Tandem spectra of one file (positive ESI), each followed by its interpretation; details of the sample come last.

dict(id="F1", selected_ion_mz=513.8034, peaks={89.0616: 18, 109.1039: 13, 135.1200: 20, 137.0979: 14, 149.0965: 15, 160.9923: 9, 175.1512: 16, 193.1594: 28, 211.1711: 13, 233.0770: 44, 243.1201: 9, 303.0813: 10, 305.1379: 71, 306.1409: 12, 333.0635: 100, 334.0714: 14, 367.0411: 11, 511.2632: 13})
Fragments with one fitting formula: 137.0979 C9H13O+, 89.0616 C4H9O2+. Possible markers: 89.0616 (polyethylene glycol unit). Retention time: 3.9 min.

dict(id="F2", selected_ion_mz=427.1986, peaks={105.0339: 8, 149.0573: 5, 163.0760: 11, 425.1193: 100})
Tentative composition C21H31O9+. Another ion of the same compound would help confirm this. Some main peaks are unassigned, so the spectrum may be mixed. Retention time: 5.0 min.

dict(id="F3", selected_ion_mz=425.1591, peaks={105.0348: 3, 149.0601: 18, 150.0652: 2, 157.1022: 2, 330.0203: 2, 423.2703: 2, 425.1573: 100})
[M+Na]+ of C22H26O7; best candidate, uncertain: 2-[2-[2-(2-benzoyloxyethoxy)ethoxy]ethoxy]ethyl benzoate, O=C(OCCOCCOCCOCCOC(=O)c1ccccc1)c1ccccc1. Class: Benzene and substituted derivatives. (p = 0.54). Retention time: 6.0 min.
Peak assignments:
  105.0348 C7H5O+
  149.0601 C9H9O2+
  157.1022 C12H13+
  425.1573 precursor
Structure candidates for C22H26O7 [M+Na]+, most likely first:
  54% 2-[2-[2-(2-benzoyloxyethoxy)ethoxy]ethoxy]ethyl benzoate, O=C(OCCOCCOCCOCCOC(=O)c1ccccc1)c1ccccc1
  46% something else

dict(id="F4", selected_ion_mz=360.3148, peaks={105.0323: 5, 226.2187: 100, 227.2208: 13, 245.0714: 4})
Tentative composition C20H42NO4+. (p = 0.60). Retention time: 6.4 min.
Peak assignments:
  105.0323 C7H5O+
  226.2187 C14H28NO+ (loss of C6H14O3)
Structure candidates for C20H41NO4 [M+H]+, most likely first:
  13% N-[2-[2-(2-hydroxypropoxy)propoxy]ethyl]dodecanamide, CCCCCCCCCCCC(=O)NCCOCC(C)OCC(C)O
  87% something else

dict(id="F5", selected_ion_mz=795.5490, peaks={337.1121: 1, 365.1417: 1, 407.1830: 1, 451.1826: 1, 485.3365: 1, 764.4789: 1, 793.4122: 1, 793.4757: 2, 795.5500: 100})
Tentative composition C39H80NaO14+. Another ion of the same compound would help confirm this. Retention time: 6.5 min.

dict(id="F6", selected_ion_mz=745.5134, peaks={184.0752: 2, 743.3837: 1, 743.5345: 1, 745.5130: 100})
Tentative composition C39H74N2O9P+. (p = 0.54). Retention time: 8.3 min.
Structure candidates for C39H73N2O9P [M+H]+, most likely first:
  14% SM(d16:1/5-iso PGF2VI), CCCCCCCCCCCC=CC(O)C(COP(=O)([O-])OCC[N+](C)(C)C)NC(=O)CC=CCC1C(O)CC(O)C1C=CC(O)CCCCC
  86% something else

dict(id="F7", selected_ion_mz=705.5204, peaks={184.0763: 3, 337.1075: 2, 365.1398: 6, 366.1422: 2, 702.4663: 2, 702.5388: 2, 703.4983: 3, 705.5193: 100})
Tentative composition C37H74N2O8P+. Retention time: 8.6 min.

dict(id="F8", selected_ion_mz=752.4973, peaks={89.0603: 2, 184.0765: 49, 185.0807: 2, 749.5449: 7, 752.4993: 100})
Ranked ion formulas (unconfirmed): C41H70NO11+ 0.09. Retention time: 8.8 min.

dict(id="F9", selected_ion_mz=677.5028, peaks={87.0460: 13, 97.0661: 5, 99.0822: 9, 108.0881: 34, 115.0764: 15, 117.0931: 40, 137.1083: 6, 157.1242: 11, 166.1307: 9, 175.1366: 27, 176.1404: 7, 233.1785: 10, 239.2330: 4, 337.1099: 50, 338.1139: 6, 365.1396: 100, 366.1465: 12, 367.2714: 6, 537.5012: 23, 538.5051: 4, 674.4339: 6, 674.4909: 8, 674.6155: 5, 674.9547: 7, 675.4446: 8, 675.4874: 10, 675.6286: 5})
Fragments with one fitting formula: 157.1242 C9H17O2+, 137.1083 C8H13N2+, 99.0822 C6H11O+, 87.0460 C4H7O2+. Retention time: 8.9 min.

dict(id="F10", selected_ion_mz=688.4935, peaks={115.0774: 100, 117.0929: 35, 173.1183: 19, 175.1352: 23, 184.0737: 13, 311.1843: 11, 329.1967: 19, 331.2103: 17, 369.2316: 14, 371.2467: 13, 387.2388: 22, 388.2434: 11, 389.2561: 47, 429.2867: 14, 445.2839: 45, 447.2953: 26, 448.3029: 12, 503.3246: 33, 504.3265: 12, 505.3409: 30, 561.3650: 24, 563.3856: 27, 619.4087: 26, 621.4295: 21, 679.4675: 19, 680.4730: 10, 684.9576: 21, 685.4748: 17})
Fragments with one fitting formula: 117.0929 C6H13O2+, 115.0774 C6H11O2+. Retention time: 9.0 min.

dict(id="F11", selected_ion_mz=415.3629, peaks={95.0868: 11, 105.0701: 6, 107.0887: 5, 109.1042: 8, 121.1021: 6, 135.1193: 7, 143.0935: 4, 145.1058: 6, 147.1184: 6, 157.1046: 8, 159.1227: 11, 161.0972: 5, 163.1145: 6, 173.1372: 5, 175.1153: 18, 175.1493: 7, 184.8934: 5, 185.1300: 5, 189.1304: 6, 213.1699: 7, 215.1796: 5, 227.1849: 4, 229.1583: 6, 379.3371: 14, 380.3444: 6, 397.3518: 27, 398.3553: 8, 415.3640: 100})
Precursor loses H2O to 397.3518. Fragments with one fitting formula: 121.1021 C9H13+, 95.0868 C7H11+. Retention time: 9.0 min.

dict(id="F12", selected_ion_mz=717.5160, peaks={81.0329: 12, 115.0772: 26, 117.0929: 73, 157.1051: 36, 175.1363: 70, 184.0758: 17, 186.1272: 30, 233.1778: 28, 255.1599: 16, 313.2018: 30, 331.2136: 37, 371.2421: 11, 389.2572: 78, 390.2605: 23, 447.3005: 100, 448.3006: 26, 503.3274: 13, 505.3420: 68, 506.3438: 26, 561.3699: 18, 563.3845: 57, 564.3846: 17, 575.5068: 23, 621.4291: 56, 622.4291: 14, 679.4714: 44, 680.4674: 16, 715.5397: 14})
Fragments with one fitting formula: 117.0929 C6H13O2+, 115.0772 C6H11O2+. Retention time: 9.1 min.

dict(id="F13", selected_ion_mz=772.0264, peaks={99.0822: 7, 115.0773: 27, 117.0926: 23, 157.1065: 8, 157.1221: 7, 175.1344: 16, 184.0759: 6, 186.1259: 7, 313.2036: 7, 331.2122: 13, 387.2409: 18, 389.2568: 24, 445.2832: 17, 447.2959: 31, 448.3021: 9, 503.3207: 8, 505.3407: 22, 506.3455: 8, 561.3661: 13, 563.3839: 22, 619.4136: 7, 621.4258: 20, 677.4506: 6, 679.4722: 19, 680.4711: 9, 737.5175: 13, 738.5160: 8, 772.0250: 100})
Fragments with one fitting formula: 115.0773 C6H11O2+, 99.0822 C6H11O+. Retention time: 9.6 min.

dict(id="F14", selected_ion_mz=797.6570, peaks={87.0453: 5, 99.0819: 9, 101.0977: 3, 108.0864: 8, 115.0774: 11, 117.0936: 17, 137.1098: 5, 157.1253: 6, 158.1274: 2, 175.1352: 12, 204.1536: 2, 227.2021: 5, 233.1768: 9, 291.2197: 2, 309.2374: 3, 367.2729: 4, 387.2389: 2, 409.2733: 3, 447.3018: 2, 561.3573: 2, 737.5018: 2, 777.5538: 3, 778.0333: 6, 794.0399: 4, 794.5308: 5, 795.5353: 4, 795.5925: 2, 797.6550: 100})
Fragments with one fitting formula: 115.0774 C6H11O2+, 87.0453 C4H7O2+. Retention time: 9.8 min.

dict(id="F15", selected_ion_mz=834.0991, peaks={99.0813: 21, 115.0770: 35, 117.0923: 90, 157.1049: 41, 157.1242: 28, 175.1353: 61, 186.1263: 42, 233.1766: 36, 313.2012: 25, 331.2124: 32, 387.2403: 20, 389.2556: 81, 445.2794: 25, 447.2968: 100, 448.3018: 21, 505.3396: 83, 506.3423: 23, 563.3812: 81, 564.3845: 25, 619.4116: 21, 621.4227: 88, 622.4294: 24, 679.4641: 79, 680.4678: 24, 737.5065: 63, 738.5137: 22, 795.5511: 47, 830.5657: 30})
Fragments with one fitting formula: 157.1242 C9H17O2+. Retention time: 10.0 min.

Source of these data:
Organism: Homo sapiens
Instrument: maXis
Study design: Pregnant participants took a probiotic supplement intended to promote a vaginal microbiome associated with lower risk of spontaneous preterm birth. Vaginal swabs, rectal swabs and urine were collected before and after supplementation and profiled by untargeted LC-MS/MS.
This injection: clinical group: pregnant; material: rectal swab; method: C18 RP-UHPLC, positive, Bruker maXis Impact; treatment: before probiotic supplement
Data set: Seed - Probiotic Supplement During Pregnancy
